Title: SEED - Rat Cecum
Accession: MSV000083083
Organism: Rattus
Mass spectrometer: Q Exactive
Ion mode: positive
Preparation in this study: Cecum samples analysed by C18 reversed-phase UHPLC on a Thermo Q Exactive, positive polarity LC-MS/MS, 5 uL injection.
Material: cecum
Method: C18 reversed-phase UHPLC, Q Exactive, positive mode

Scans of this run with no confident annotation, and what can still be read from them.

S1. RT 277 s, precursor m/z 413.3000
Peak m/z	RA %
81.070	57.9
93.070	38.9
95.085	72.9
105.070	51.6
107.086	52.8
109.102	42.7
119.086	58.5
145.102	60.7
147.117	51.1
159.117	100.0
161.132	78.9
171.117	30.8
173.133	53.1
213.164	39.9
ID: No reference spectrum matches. Formula: undetermined. By mass alone: 171.117 C13H15+, 161.132 C12H17+, 159.117 C12H15+, 147.117 C11H15+, 119.086 C9H11+, 109.102 C8H13+, 107.086 C8H11+, 105.070 C8H9+, 95.085 C7H11+, 93.070 C7H9+, 81.070 C6H9+.

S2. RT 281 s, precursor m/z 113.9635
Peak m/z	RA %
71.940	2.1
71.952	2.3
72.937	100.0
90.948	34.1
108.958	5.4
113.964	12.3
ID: Reads as inorganic or metal-containing ion. Estimated probability 0.80.

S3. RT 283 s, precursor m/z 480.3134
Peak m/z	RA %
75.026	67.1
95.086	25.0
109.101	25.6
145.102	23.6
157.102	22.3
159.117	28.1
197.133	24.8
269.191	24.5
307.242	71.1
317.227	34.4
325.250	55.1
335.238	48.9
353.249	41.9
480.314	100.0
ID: C27H46NO4S+; most likely C27H45NO4S as [M+H]+. No structure assigned. Likely class: Steroids and steroid derivatives. Estimated probability 0.94.
Structure candidates for C27H45NO4S [M+H]+, most likely first: CSCCNC(=O)C=CC(C)C1CCC2C3C(O)C(O)C4CC(O)CCC4(C)C3CCC12C (in silico) (11%); CSCCNC(=O)CC=C(C)C1CCC2C3C(O)CC4CC(O)CCC4(C)C3CC(O)C12C (in silico) (4%); not listed (85%)
Assigned peaks: 75.026: C3H7S+; 95.086: C7H11+; 109.101: C8H13+; 145.102: C11H13+; 157.102: C12H13+; 159.117: C12H15+; 197.133: C15H17+; 317.227: C24H29+ (loss of C3H17NO4S); 335.238: C24H31O+ (loss of C3H15NO3S); 353.249: C21H37O2S+ (loss of C6H9NO2); 480.314: C27H46NO4S+ precursor

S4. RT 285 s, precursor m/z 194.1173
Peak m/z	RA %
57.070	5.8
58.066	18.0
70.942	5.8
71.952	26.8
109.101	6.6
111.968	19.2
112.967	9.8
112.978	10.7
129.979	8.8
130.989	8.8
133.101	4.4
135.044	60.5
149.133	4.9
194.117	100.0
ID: C11H16NO2+; most likely C11H16NO2 as [M]+. No structure assigned. Estimated probability 0.79.
Structure candidates for C11H16NO2 [M]+, most likely first: (4-carboxyphenyl)methyl-trimethylazanium, C[N+](C)(C)Cc1ccc(C(=O)O)cc1 (48%); (3-carboxyphenyl)methyl-trimethylazanium, C[N+](C)(C)Cc1cccc(C(=O)O)c1 (3%); not listed (49%)
Assigned peaks: 57.070: C4H9+ (loss of C7H7NO2); 58.066: C3H8N+ (loss of C8H8O2); 109.101: C8H13+ (loss of C3H3NO2); 133.101: C10H13+ (loss of CH3NO2); 135.044: C8H7O2+ (loss of C3H9N); 194.117: C11H16NO2+ precursor

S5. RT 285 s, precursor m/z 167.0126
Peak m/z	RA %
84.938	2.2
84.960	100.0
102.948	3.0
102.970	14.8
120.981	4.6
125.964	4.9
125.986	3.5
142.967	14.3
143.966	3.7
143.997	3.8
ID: Reads as inorganic or metal-containing ion. Estimated probability 0.80.

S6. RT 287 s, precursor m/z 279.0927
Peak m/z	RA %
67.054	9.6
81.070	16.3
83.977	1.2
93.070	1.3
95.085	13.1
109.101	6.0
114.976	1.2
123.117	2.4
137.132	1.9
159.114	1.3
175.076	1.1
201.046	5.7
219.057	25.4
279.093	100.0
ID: The ion is C18H16OP+.

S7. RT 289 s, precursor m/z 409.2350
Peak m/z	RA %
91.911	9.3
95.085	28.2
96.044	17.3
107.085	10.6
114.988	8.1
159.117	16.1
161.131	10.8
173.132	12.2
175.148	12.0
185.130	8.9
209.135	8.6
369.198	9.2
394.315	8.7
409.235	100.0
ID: Best ion formula, uncertain: C24H34NaO4+. A better scan would help confirm this. Estimated probability 0.69.
Structure candidates for C24H34O4 [M+Na]+, most likely first: Bufalin, CC12CCC(O)CC1CCC1C2CCC2(C)C(c3ccc(=O)oc3)CCC12O (21%); not listed (79%)
Assigned peaks: 95.085: C7H11+; 107.085: C8H11+; 159.117: C12H15+; 173.132: C13H17+; 175.148: C13H19+; 409.235: C24H34NaO4+ precursor

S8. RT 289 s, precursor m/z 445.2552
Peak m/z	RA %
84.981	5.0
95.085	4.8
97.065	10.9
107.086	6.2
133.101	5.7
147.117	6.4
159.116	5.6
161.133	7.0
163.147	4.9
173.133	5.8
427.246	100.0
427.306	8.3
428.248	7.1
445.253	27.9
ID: C24H38NaO6+; most likely C24H38O6 as [M+Na]+. No structure assigned. Estimated probability 0.88.
Assigned peaks: 95.085: C7H11+; 97.065: C6H9O+; 107.086: C8H11+; 133.101: C10H13+; 147.117: C11H15+; 159.116: C12H15+; 161.133: C12H17+; 173.133: C13H17+; 427.246: C24H36NaO5+ (loss of H2O); 445.253: C24H38NaO6+ precursor
